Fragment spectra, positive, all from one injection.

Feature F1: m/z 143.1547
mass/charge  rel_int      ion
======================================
143.1546     16           C8H19N2+ precursor
122.0196     8
121.9665     31
120.0239     27
115.1188     6
114.1154     100
103.9558     7
102.0131     7
100.1122     61           C6H14N+ (C2H5N lost)
99.0442      14
98.0965      12           C6H12N+ (C2H7N lost)
98.0601      6
97.0077      4
88.0232      5
86.0966      5            C5H12N+ (C3H7N lost)
85.0763      9            C4H9N2+ (C4H10 lost)
85.0286      11
84.9599      29
79.0181      18
72.0811      29           C4H10N+ (C4H9N lost)
70.0130      7
62.9295      5
Identity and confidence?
C8H19N2+; most likely C8H18N2 as [M+H]+. No structure assigned. It comes off at 209 s.

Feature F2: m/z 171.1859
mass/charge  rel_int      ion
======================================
171.1858     13           C10H23N2+ precursor
150.0145     6
148.9772     5
143.1500     7
142.1468     100
132.0041     3
130.9668     6
130.0085     3
128.1440     4            C8H18N+ (C2H5N lost)
122.0195     4
113.1075     24           C6H13N2+ (C4H10 lost)
111.0806     4
101.1156     6
100.1122     85           C6H14N+ (C4H9N lost)
89.0710      8
86.0966      6            C5H12N+ (C5H11N lost)
72.0811      9            C4H10N+ (C6H13N lost)
72.0447      4
What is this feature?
C10H23N2+; most likely C10H22N2 as [M+H]+. No structure assigned. It comes off at 239 s.
Candidates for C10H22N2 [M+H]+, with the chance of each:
- N,N,N',N'-tetraethylethene-1,2-diamine, CCN(C=CN(CC)CC)CC, p=0.17
- something else, p=0.83

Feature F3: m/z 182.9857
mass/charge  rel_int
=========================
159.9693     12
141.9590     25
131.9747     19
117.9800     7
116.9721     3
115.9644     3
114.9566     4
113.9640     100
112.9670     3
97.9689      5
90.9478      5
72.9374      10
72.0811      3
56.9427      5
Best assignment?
Likely inorganic or metal-containing ion. It comes off at 269 s.

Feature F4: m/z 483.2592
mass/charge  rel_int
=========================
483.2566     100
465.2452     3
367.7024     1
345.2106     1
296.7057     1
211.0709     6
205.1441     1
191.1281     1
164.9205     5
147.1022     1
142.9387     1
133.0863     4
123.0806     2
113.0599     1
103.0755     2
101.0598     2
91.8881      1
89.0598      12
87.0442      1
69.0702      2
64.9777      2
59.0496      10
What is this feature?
Small ions: 147.1022 C7H15O3+, 133.0863 C6H13O3+, 123.0806 C8H11O+, 113.0599 C6H9O2+, 103.0755 C5H11O2+, 101.0598 C5H9O2+, 89.0598 C4H9O2+, 87.0442 C4H7O2+, 69.0702 C5H9+, 59.0496 C3H7O+. No formula scored well. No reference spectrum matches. It comes off at 254 s.

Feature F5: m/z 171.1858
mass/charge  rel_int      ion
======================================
171.1858     15           C10H23N2+ precursor
150.0147     5
148.9774     8
143.1501     8
142.1469     100
130.9669     6
130.0087     3
128.1438     6            C8H18N+ (C2H5N lost)
113.1075     24           C6H13N2+ (C4H10 lost)
111.0807     4
101.1157     5
100.1122     75           C6H14N+ (C4H9N lost)
89.0711      6
88.9527      4
88.0394      7
86.0966      5            C5H12N+ (C5H11N lost)
72.0811      8            C4H10N+ (C6H13N lost)
72.0447      4
69.0703      3
Annotation?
C10H23N2+; most likely C10H22N2 as [M+H]+. No structure assigned. It comes off at 218 s.
Candidates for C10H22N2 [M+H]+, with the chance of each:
- N,N,N',N'-tetraethylethene-1,2-diamine, CCN(C=CN(CC)CC)CC, p=0.17
- something else, p=0.83

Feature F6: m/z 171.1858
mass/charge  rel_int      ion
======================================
171.1857     17           C10H23N2+ precursor
150.0145     5
148.9772     8
143.1500     7
142.1468     100
141.1388     4
130.9668     9
130.0655     6
130.0083     4
128.1437     6            C8H18N+ (C2H5N lost)
113.1075     25           C6H13N2+ (C4H10 lost)
111.0806     5
101.1156     4
100.1122     86           C6H14N+ (C4H9N lost)
89.0711      6
88.9527      5
86.0966      6            C5H12N+ (C5H11N lost)
72.0811      9            C4H10N+ (C6H13N lost)
72.0447      5
Identity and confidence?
C10H23N2+; most likely C10H22N2 as [M+H]+. No structure assigned. It comes off at 208 s.
Candidates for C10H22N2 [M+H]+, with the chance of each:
- N,N,N',N'-tetraethylethene-1,2-diamine, CCN(C=CN(CC)CC)CC, p=0.17
- something else, p=0.83

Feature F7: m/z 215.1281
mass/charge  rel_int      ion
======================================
215.1280     58           C11H19O4+ precursor
198.1499     13
181.1230     8
175.0972     9            C8H15O4+ (C3H4 lost)
157.0857     16           C8H13O3+ (C3H6O lost)
143.0706     100          C7H11O3+ (C4H8O lost)
137.0967     8            C9H13O+ (C2H6O3 lost)
133.1015     14           C10H13+ (CH6O4 lost)
129.0914     17           C7H13O2+ (C4H6O2 lost)
125.0601     27           C7H9O2+ (C4H10O2 lost)
123.0808     10           C8H11O+ (C3H8O3 lost)
113.0599     13           C6H9O2+
112.0842     10
111.0806     89           C7H11O+
109.1015     12           C8H13+
99.0443      9            C5H7O2+
97.0649      35           C6H9O+
95.0857      8            C7H11+
90.9767      19
80.9480      96
79.0545      17           C6H7+
69.0702      57           C5H9+
Best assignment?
C11H19O4+; most likely C11H18O4 as [M+H]+. No structure assigned. It comes off at 195 s.

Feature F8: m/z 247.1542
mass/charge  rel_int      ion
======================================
231.1415     80
229.1438     24           C12H21O4+ (H2O lost)
171.1383     14           C10H19O2+ (C2H4O3 lost)
153.1277     73           C10H17O+ (C2H6O4 lost)
143.0706     14           C7H11O3+
135.1172     67           C10H15+
125.0965     26           C8H13O+
124.0873     100
115.0757     14           C6H11O2+
111.0443     21           C6H7O2+
107.0857     19           C8H11+
101.0599     19           C5H9O2+
97.1013      19           C7H13+
97.0649      21           C6H9O+
93.0700      12           C7H9+
83.0858      13           C6H11+
81.0701      14           C6H9+
71.0495      13           C4H7O+
69.0703      27           C5H9+
61.0111      23
59.0496      16           C3H7O+
55.0548      15           C4H7+
Which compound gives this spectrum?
C12H23O5+; most likely C12H22O5 as [M+H]+. No structure assigned. It comes off at 218 s.
Candidates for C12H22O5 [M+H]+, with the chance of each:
- 9-(3-hydroxypropoxy)-9-oxononanoic acid, O=C(O)CCCCCCCC(=O)OCCCO, p=0.14
- something else, p=0.86

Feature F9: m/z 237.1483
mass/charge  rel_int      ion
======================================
237.1484     100          C14H21O3+ precursor
219.1383     11           C14H19O2+ (H2O lost)
209.1536     10           C13H21O2+ (CO lost)
195.1385     47           C12H19O2+ (C2H2O lost)
193.1592     8            C13H21O+ (CO2 lost)
191.1434     11           C13H19O+ (CH2O2 lost)
181.0864     23           C10H13O3+ (C4H8 lost)
172.9781     13
163.1482     9            C12H19+ (C2H2O3 lost)
163.0755     14           C10H11O2+ (C4H10O lost)
159.1169     11           C12H15+ (C2H6O3 lost)
149.0600     12           C9H9O2+ (C5H12O lost)
135.0810     26           C9H11O+
123.0810     17           C8H11O+
123.0444     10           C7H7O2+
121.1017     15           C9H13+
111.0809     8            C7H11O+
109.0655     8            C7H9O+
107.0857     12           C8H11+
95.0858      13           C7H11+
90.9769      23
81.0702      8            C6H9+
Which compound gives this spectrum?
C14H21O3+; most likely C14H20O3 as [M+H]+. No structure assigned. It comes off at 244 s.
Candidates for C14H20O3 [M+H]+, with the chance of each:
- foedanolide, CCCCC1C(=O)C(C)=C(C)C12CCC(=O)O2, p=0.24
- something else, p=0.76

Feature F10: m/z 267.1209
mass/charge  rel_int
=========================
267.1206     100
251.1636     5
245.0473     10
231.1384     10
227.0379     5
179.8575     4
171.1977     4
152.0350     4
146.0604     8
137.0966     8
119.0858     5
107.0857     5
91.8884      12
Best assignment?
Ion formula probably C12H20NaO5+. A better scan would help confirm this. It comes off at 193 s.

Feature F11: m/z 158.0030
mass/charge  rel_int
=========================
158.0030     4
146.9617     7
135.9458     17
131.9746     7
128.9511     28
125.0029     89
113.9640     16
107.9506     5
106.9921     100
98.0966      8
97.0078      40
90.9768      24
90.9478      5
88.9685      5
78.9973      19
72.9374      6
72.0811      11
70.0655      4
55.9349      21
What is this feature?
Likely inorganic or metal-containing ion. A better scan would help confirm this. It comes off at 205 s.

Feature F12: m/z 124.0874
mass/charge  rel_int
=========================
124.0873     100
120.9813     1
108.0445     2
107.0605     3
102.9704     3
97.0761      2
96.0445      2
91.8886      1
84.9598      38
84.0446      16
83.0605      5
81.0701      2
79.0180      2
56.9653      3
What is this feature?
Ion formula probably C6H10N3+. This spectrum alone may not be enough to confirm it. It comes off at 248 s.

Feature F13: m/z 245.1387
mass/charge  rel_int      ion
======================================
229.1442     5
227.1280     7            C12H19O4+ (H2O lost)
211.1335     4
193.1229     13
171.0635     12
170.0602     100
169.0861     20           C9H13O3+ (C3H8O2 lost)
160.0688     8
159.0653     76           C7H11O4+ (C5H10O lost)
147.1175     5            C11H15+ (CH6O5 lost)
141.0551     39           C7H9O3+
124.0873     21
123.1173     4            C9H15+
123.0807     8            C8H11O+
123.0443     10           C7H7O2+
114.0635     4
113.0599     42           C6H9O2+
111.0445     4            C6H7O2+
109.0650     18           C7H9O+
107.0858     5            C8H11+
71.0496      5            C4H7O+
69.0703      4
Best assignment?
C12H21O5+; most likely C12H20O5 as [M+H]+. No structure assigned. A better scan would help confirm this. It comes off at 178 s.

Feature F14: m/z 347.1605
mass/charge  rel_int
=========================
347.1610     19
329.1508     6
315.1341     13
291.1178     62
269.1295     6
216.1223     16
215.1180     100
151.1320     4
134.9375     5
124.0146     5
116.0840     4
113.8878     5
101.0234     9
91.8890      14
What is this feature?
Neutral losses: CH4O to 315.1341, C5H8O4 to 215.1180. Small ions: 101.0234 C4H5O3+. No formula scored well. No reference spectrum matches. It comes off at 201 s.

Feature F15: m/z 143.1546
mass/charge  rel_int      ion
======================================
143.1546     17           C8H19N2+ precursor
127.0394     4
122.0195     7
121.9664     15
120.0239     26
115.1187     8
114.1154     100
113.1075     4
103.9557     4
102.9703     4
102.0131     5
100.1122     55           C6H14N+ (C2H5N lost)
99.0441      17
98.0965      8            C6H12N+ (C2H7N lost)
98.0601      5
85.0761      8            C4H9N2+ (C4H10 lost)
85.0285      9
84.9598      31
79.0181      10
72.0811      23           C4H10N+ (C4H9N lost)
71.0495      4
70.0129      7
What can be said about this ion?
C8H19N2+; most likely C8H18N2 as [M+H]+. No structure assigned. It comes off at 187 s.

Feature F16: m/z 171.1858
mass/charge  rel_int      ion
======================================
171.1857     16           C10H23N2+ precursor
150.0145     7
148.9772     14
143.1499     11
142.1468     97
130.9669     15
130.0082     4
128.1437     6            C8H18N+ (C2H5N lost)
125.0964     5
113.1075     25           C6H13N2+ (C4H10 lost)
111.0806     6
109.1014     5
101.1155     5
100.1122     100          C6H14N+ (C4H9N lost)
93.0700      5            C7H9+ (C3H14N2 lost)
89.9399      4
89.0710      8
88.9527      4
86.0966      7            C5H12N+ (C5H11N lost)
83.0857      4            C6H11+ (C4H12N2 lost)
72.0811      11           C4H10N+ (C6H13N lost)
72.0448      5
What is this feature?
C10H23N2+; most likely C10H22N2 as [M+H]+. No structure assigned. It comes off at 186 s.
Candidates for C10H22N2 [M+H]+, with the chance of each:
- N,N,N',N'-tetraethylethene-1,2-diamine, CCN(C=CN(CC)CC)CC, p=0.17
- something else, p=0.83

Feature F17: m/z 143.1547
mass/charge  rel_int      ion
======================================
143.1547     17           C8H19N2+ precursor
127.0394     6
122.0196     9
121.9664     30
120.0239     25
115.1187     8
114.1154     100
113.1075     5            C6H13N2+ (C2H6 lost)
103.9557     8
102.0132     8
100.1122     61           C6H14N+ (C2H5N lost)
99.0442      19
98.0966      14           C6H12N+ (C2H7N lost)
98.0602      6
88.0233      8
86.0966      5            C5H12N+ (C3H7N lost)
85.0762      9            C4H9N2+ (C4H10 lost)
85.0285      12
84.9598      28
79.0181      19
72.0811      31           C4H10N+ (C4H9N lost)
70.0129      10
Identity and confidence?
C8H19N2+; most likely C8H18N2 as [M+H]+. No structure assigned. It comes off at 219 s.

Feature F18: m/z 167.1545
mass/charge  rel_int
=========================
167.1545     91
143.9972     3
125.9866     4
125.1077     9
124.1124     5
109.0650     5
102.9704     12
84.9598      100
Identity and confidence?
Ion formula probably C10H19N2+. This spectrum alone may not be enough to confirm it. Some main peaks are unassigned, so the spectrum may be mixed. It comes off at 243 s.

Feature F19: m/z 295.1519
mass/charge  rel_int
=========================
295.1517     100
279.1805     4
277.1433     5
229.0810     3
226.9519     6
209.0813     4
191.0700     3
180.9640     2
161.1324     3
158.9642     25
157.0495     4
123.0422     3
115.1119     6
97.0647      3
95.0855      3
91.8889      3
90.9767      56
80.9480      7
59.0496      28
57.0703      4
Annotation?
Ion formula C14H24NaO5+; adduct and structure open. This ion alone may not settle the call. It comes off at 214 s.

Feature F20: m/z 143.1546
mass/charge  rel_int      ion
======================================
143.1547     21           C8H19N2+ precursor
122.0195     9
121.9664     39
120.0239     26
115.1188     8
114.1154     100
113.1074     6            C6H13N2+ (C2H6 lost)
103.9558     9
102.0131     6
100.1122     71           C6H14N+ (C2H5N lost)
99.0442      17
98.0966      17           C6H12N+ (C2H7N lost)
98.0601      8
88.0233      9
86.0966      6            C5H12N+ (C3H7N lost)
85.0762      9            C4H9N2+ (C4H10 lost)
85.0286      14
84.9599      27
79.0181      23
72.0811      39           C4H10N+ (C4H9N lost)
71.0495      6
70.0129      12
What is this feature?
C8H19N2+; most likely C8H18N2 as [M+H]+. No structure assigned. It comes off at 243 s.

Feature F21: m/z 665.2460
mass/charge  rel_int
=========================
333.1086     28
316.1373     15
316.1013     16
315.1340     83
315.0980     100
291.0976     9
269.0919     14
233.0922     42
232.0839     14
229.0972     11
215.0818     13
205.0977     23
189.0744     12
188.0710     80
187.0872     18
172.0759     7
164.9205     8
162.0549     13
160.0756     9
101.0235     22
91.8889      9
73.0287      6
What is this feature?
Small ions: 160.0756 C10H10NO+, 101.0235 C4H5O3+, 73.0287 C3H5O2+. No formula scored well. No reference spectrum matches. It comes off at 241 s.

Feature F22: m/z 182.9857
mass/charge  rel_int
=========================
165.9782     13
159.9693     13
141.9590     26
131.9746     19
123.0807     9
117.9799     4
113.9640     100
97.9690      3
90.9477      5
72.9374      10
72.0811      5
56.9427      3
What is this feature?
Likely inorganic or metal-containing ion. It comes off at 211 s.

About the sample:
Organism: Homo sapiens
Instrument: Q Exactive
Study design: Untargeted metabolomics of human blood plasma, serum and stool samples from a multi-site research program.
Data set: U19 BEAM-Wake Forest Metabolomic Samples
Keywords: Serum, Plasma, Fecal
